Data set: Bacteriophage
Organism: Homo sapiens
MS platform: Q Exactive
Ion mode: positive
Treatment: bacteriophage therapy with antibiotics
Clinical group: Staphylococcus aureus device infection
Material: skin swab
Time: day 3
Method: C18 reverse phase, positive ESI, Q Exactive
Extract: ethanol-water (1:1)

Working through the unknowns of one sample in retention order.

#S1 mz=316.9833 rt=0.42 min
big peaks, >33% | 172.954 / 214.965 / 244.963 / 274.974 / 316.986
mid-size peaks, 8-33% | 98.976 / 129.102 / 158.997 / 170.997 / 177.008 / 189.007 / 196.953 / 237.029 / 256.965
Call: Reads as inorganic or metal-containing ion. Estimated probability 0.80.

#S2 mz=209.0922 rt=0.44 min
big peaks, >33% | 177.055 / 209.093 [C10H13N2O3+ precursor]
mid-size peaks, 8-33% | 71.050 [C4H7O+ loss of C6H6N2O2] / 139.050 [C6H7N2O2+ loss of C4H6O] / 149.060 [C9H9O2+ loss of CH4N2O] / 191.082 [C10H11N2O2+ loss of H2O]
small peaks, <8% | 70.066 [C4H8N+ loss of C6H5NO3] / 107.050 [C7H7O+ loss of C3H6N2O2] / 121.040 [C6H5N2O+ loss of C4H8O2] / 121.065 [C8H9O+ loss of C2H4N2O2] / 131.049 [C9H7O+ loss of CH6N2O2] / 150.056 [C8H8NO2+ loss of C2H5NO] / 159.044 / 163.039 [C9H7O3+ loss of CH6N2]
Call: Likely formula C10H12N2O3 ([M+H]+, ion C10H13N2O3+). Estimated probability 0.94.
Structure candidates for C10H12N2O3 [M+H]+, most likely first: 2-(butanoylamino)pyridine-3-carboxylic acid, CCCC(=O)Nc1ncccc1C(=O)O 45%; 2-(2-methylpropanoylamino)pyridine-3-carboxylic acid, CC(C)C(=O)Nc1ncccc1C(=O)O 17%; something else 38%

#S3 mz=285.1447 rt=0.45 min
big peaks, >33% | 139.050 [C6H7N2O2+ loss of C7H14O3] / 285.145 [C13H21N2O5+ precursor]
mid-size peaks, 8-33% | 97.065 [C6H9O+ loss of C7H12N2O4] / 121.040 [C6H5N2O+ loss of C7H16O4] / 253.119 [C12H17N2O4+ loss of CH4O] / 267.134 [C13H19N2O4+ loss of H2O]
small peaks, <8% | 69.070 [C5H9+] / 71.050 [C4H7O+] / 110.071 / 124.039 / 173.012 / 191.023 / 253.083 / 267.098
Call: Best structure, with high confidence: Palythene, CC=CNC1=C(OC)C(=NCC(=O)O)CC(O)(CO)C1 (C13H20N2O5, [M+H]+). Class: Carboxylic acids and derivatives. This scan alone may not settle the call. Estimated probability 0.90.
Structure candidates for C13H20N2O5 [M+H]+, most likely first: Palythene, CC=CNC1=C(OC)C(=NCC(=O)O)CC(O)(CO)C1 90%; something else 10%

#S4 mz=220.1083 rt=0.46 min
big peaks, >33% | 90.055 [C3H8NO2+ loss of C8H6N2] / 95.061 [C5H7N2+ loss of C6H7NO2] / 176.119 [C10H14N3+ loss of CO2] / 202.108
mid-size peaks, 8-33% | 72.045 [C3H6NO+ loss of C8H8N2O] / 82.065 [C5H8N+ loss of C6H6N2O2] / 94.065 [C6H8N+ loss of C5H6N2O2] / 103.076 [C5H11O2+ loss of C6H3N3] / 116.034 / 124.076 [C7H10NO+ loss of C4H4N2O] / 184.097
small peaks, <8% | 85.065 [C5H9O+ loss of C6H5N3O] / 98.024 [C4H4NO2+ loss of C7H10N2] / 142.087 [C7H12NO2+ loss of C4H2N2]
Call: Likely formula C11H13N3O2 ([M+H]+, ion C11H14N3O2+). Estimated probability 0.81.

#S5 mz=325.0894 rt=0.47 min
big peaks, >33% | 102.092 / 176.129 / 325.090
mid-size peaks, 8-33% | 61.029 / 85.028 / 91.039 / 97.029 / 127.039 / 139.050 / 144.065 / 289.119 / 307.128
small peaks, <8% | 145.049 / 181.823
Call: Tentative composition C13H18NaO8+. This ion alone may not settle the call.

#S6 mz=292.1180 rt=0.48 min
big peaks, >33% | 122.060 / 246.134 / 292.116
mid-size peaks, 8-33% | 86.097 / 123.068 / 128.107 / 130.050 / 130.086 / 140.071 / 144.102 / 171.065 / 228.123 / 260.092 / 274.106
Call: Precursor loses CH4O to 260.092. Fragments with one fitting formula: 144.102 C7H14NO2+, 140.071 C7H10NO2+, 130.086 C6H12NO2+, 130.050 C5H8NO3+, 128.107 C7H14NO+, 122.060 C7H8NO+, 86.097 C5H12N+.

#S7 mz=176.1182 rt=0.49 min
big peaks, >33% | 95.060 [C5H7N2+ loss of C5H7N] / 176.118 [C10H14N3+ precursor]
mid-size peaks, 8-33% | 82.065 [C5H8N+ loss of C5H6N2] / 94.065 [C6H8N+ loss of C4H6N2] / 159.077
small peaks, <8% | 70.066 [C4H8N+ loss of C6H6N2] / 83.061 [C4H7N2+ loss of C6H7N] / 113.071 / 114.055 / 115.087 / 116.071 / 132.081 [C9H10N+ loss of CH4N2] / 149.108 [C9H13N2+ loss of HCN] / 159.092 [C10H11N2+ loss of NH3]
Call: Likely formula C10H13N3 ([M+H]+, ion C10H14N3+). Estimated probability 0.87.

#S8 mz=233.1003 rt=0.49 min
big peaks, >33% | 215.089 [C8H16NaO5+ loss of H2O] / 233.100 [C8H18NaO6+ precursor]
mid-size peaks, 8-33% | 74.060 / 189.122
small peaks, <8% | 70.066 / 86.097 / 95.069 / 118.087 / 132.102 / 139.051 / 169.047 / 187.075 / 187.144 / 201.074
Call: Tentative composition C8H18NaO6+. This scan alone may not settle the call. Estimated probability 0.81.

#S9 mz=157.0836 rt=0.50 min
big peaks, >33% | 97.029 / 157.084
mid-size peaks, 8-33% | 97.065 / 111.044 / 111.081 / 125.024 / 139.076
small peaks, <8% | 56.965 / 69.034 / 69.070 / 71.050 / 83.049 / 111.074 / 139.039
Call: Fragments with one fitting formula: 111.044 C6H7O2+, 97.029 C5H5O2+, 83.049 C5H7O+.

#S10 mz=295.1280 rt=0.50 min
big peaks, >33% | 139.050 [C6H7N2O2+ loss of C8H12O3] / 295.130 [C14H19N2O5+ precursor]
mid-size peaks, 8-33% | 97.065 [C6H9O+ loss of C8H10N2O4] / 120.081 [C8H10N+ loss of C6H9NO5] / 139.076 [C8H11O2+ loss of C6H8N2O3]
small peaks, <8% | 62.925 / 71.050 [C4H7O+] / 85.065 [C5H9O+] / 95.086 [C7H11+] / 96.082 [C6H10N+ loss of C8H9NO5] / 99.044 [C5H7O2+ loss of C9H12N2O3] / 121.040 [C6H5N2O+ loss of C8H14O4] / 139.040 / 277.121
Call: Likely formula C14H18N2O5 ([M+H]+, ion C14H19N2O5+). Estimated probability 0.75.

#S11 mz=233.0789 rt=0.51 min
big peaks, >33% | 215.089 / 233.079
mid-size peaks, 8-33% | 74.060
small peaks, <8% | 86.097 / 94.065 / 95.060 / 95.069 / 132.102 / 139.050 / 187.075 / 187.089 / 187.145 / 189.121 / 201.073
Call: Fragments with one fitting formula: 86.097 C5H12N+, 74.060 C3H8NO+.

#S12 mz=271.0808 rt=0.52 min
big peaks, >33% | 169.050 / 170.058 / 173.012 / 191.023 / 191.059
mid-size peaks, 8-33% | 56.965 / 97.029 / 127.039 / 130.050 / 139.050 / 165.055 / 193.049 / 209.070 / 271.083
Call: Fragments with one fitting formula: 169.050 C8H9O4+, 139.050 C6H7N2O2+, 130.050 C5H8NO3+, 127.039 C6H7O3+, 97.029 C5H5O2+.

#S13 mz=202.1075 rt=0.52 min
big peaks, >33% | 99.044 [C5H7O2+ loss of C4H9NO2] / 184.097 [C9H14NO3+ loss of H2O] / 202.108 [C9H16NO4+ precursor]
mid-size peaks, 8-33% | 72.045 [C3H6NO+ loss of C6H10O3] / 73.029 [C3H5O2+ loss of C6H11NO2] / 86.060 [C4H8NO+ loss of C5H8O3] / 88.040 [C3H6NO2+ loss of C6H10O2] / 98.024 [C4H4NO2+ loss of C5H12O2] / 116.034 [C4H6NO3+ loss of C5H10O] / 124.076 [C7H10NO+ loss of C2H6O3] / 142.087 [C7H12NO2+ loss of C2H4O2] / 156.102 [C8H14NO2+ loss of CH2O2] / 156.139 / 160.097 [C7H14NO3+ loss of C2H2O]
Call: [M+H-H2O]+ of C9H17NO5; best candidate, uncertain: pantothenic acid, CC(C)(CO)C(O)C(=O)NCCC(=O)O. Estimated probability 0.54.
Structure candidates, most likely first: pantothenic acid, CC(C)(CO)C(O)C(=O)NCCC(=O)O as [M+H-H2O]+ 54%; 4-(4-oxopentanoylamino)butanoic acid, CC(=O)CCC(=O)NCCCC(=O)O as [M+H]+ 34%; something else 12%

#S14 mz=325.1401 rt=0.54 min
big peaks, >33% | 102.092 [C5H12NO+] / 139.051 [C6H7N2O2+ loss of C9H14O4] / 176.128 / 325.140 [C15H21N2O6+ precursor]
mid-size peaks, 8-33% | 85.029 [C4H5O2+] / 95.049 [C6H7O+] / 146.117 [C7H16NO2+ loss of C8H5NO4] / 293.114 [C14H17N2O5+ loss of CH4O] / 307.130 [C15H19N2O5+ loss of H2O]
small peaks, <8% | 70.066 [C4H8N+] / 77.989 / 109.065 [C7H9O+] / 119.872 / 138.092 [C8H12NO+ loss of C7H9NO5]
Call: Tentative composition C15H21N2O6+. Estimated probability 0.87.
Structure candidates for C15H20N2O6 [M+H]+, most likely first: COC(=O)CC1CCC(NC(=O)c2ncccc2O)C(CO)O1 (in silico) 12%; something else 88%

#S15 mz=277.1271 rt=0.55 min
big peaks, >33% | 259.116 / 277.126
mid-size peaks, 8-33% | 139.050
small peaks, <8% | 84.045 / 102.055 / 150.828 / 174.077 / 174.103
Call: Precursor loses H2O to 259.116. Fragments with one fitting formula: 139.050 C6H7N2O2+.

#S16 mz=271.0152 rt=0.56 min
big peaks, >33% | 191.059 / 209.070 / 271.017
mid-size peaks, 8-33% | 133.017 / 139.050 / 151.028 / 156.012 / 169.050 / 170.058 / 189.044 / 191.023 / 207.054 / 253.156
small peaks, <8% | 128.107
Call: Precursor loses SO3 to 191.059. Fragments with one fitting formula: 139.050 C6H7N2O2+.

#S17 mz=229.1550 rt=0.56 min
big peaks, >33% | 229.155 [C11H21N2O3+ precursor]
mid-size peaks, 8-33% | 70.066 [C4H8N+ loss of C7H13NO3] / 142.086 [C7H12NO2+ loss of C4H9NO] / 167.071
small peaks, <8% | 60.081 [C3H10N+ loss of C8H11NO3] / 86.097 [C5H12N+ loss of C6H9NO3] / 116.071 [C5H10NO2+ loss of C6H11NO] / 124.076 [C7H10NO+ loss of C4H11NO2] / 137.060 [C8H9O2+ loss of C3H12N2O] / 141.055 [C7H9O3+ loss of C4H12N2] / 149.013 / 185.000 / 193.050 / 211.015
Call: Likely formula C11H20N2O3 ([M+H]+, ion C11H21N2O3+). Class: Carboxylic acids and derivatives. This scan alone may not settle the call. Estimated probability 0.86.
Structure candidates for C11H20N2O3 [M+H]+, most likely first: Pro-ile, CCC(C)C(NC(=O)C1CCCN1)C(=O)O 4%; Leucylproline, CC(C)CC(N)C(=O)N1CCCC1C(=O)O 3%; H-Ile-Pro-OH, CCC(C)C(N)C(=O)N1CCCC1C(=O)O 3%; something else 90%

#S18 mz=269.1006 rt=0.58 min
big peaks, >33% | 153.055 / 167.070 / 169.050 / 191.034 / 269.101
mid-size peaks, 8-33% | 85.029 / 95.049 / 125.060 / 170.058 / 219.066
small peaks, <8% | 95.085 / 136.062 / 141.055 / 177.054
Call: Fragments with one fitting formula: 169.050 C8H9O4+, 167.070 C9H11O3+, 153.055 C8H9O3+, 141.055 C7H9O3+, 136.062 C5H6N5+, 125.060 C7H9O2+, 95.085 C7H11+, 95.049 C6H7O+, 85.029 C4H5O2+.

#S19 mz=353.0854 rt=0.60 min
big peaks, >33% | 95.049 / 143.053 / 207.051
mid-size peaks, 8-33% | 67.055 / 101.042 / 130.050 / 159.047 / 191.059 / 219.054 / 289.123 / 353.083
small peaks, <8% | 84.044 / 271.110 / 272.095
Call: Tentative composition C15H14N4NaO5+. This ion alone may not settle the call.

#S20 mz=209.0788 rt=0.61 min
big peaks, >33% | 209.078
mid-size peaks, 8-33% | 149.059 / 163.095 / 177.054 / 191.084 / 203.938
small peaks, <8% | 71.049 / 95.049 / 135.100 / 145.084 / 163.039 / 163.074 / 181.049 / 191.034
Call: Precursor loses CH2O2 to 163.074. Fragments with one fitting formula: 95.049 C6H7O+, 71.049 C4H7O+.

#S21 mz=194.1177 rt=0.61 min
big peaks, >33% | 135.044 [C8H7O2+ loss of C3H9N] / 194.118 [C11H16NO2+ precursor]
mid-size peaks, 8-33% | 58.066 [C3H8N+ loss of C8H8O2]
small peaks, <8% | 80.049 / 105.070 [C8H9+ loss of C3H7NO2] / 107.049 / 108.081 / 113.964 / 131.974 / 148.076 / 176.071 / 176.107 / 188.925 / 189.043
Call: Tentatively (4-carboxyphenyl)methyl-trimethylazanium, C[N+](C)(C)Cc1ccc(C(=O)O)cc1 or a related isomer (C11H16NO2, [M]+). Estimated probability 0.52.
Structure candidates for C11H16NO2 [M]+, most likely first: (4-carboxyphenyl)methyl-trimethylazanium, C[N+](C)(C)Cc1ccc(C(=O)O)cc1 50%; (3-carboxyphenyl)methyl-trimethylazanium, C[N+](C)(C)Cc1cccc(C(=O)O)c1 6%; something else 44%

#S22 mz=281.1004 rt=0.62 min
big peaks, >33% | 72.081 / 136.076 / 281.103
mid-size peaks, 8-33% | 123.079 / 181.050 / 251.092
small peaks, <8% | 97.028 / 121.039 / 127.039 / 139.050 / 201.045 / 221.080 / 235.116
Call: Precursor loses C2H4O2 to 221.080. Fragments with one fitting formula: 136.076 C8H10NO+, 121.039 C6H5N2O+, 97.028 C5H5O2+, 72.081 C4H10N+.

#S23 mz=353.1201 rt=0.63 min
big peaks, >33% | 95.049 [C6H7O+] / 143.053 [C7H11OS+] / 207.051 [C8H15O2S2+ loss of C5H10N2O3]
mid-size peaks, 8-33% | 67.055 [C5H7+] / 101.042 [C5H9S+] / 130.050 [C5H8NO3+] / 159.048 [C7H11O2S+ loss of C6H14N2O3S] / 224.075 / 289.122 [C12H21N2O4S+ loss of CH4OS] / 353.122 [C13H25N2O5S2+ precursor]
small peaks, <8% | 84.045 [C4H6NO+] / 101.071 [C4H9N2O+] / 129.066 [C5H9N2O2+] / 272.095 [C12H18NO4S+ loss of CH7NOS]
Call: Likely formula C13H24N2O5S2 ([M+H]+, ion C13H25N2O5S2+). Class: Carboxylic acids and derivatives. Estimated probability 0.73.

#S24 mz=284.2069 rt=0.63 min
big peaks, >33% | 89.060 [C4H9O2+ loss of C8H21NO4] / 133.086 [C6H13O3+ loss of C6H17NO3] / 239.149 [C10H23O6+ loss of C2H7N]
mid-size peaks, 8-33% | 170.045 / 177.112
small peaks, <8% | 107.071 [C4H11O3+ loss of C8H19NO3] / 118.050 / 151.097 / 164.921 / 169.074 / 180.066 / 195.122 [C8H19O5+ loss of C4H11NO] / 258.245 / 266.139
Call: [M+NH4]+ of C12H26O6; best candidate, uncertain: 3,6,9,12,15-Pentaoxaheptadecan-1-ol, CCOCCOCCOCCOCCOCCO. Class: Organooxygen compounds. Estimated probability 0.53.
Structure candidates for C12H26O6 [M+NH4]+, most likely first: 3,6,9,12,15-Pentaoxaheptadecan-1-ol, CCOCCOCCOCCOCCOCCO 53%; something else 47%

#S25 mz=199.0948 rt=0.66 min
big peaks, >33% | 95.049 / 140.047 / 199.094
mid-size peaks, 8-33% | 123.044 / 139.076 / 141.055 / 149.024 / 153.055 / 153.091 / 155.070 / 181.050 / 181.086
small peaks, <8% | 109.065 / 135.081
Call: Tentative composition C8H16NaO4+. This ion alone may not settle the call.

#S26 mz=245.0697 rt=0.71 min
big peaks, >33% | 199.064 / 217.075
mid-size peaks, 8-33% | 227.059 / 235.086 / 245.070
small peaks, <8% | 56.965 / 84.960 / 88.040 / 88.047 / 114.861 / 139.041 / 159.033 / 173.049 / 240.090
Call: Reads as metal adduct ion. Estimated probability 0.85.

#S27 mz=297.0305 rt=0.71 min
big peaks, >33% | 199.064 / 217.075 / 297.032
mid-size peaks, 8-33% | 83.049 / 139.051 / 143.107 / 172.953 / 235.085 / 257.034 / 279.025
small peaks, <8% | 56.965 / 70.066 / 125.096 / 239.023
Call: Fragments with one fitting formula: 139.051 C6H7N2O2+, 83.049 C5H7O+, 70.066 C4H8N+.

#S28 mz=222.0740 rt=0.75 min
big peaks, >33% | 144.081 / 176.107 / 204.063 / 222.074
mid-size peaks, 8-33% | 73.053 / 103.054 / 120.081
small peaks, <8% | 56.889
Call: Precursor loses H2O to 204.063. Fragments with one fitting formula: 120.081 C8H10N+, 103.054 C8H7+.

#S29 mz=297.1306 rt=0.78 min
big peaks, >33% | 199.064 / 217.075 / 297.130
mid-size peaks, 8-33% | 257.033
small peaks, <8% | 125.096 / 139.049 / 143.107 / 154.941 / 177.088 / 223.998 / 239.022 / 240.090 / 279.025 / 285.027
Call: Fragments with one fitting formula: 143.107 C8H15O2+, 125.096 C8H13O+.
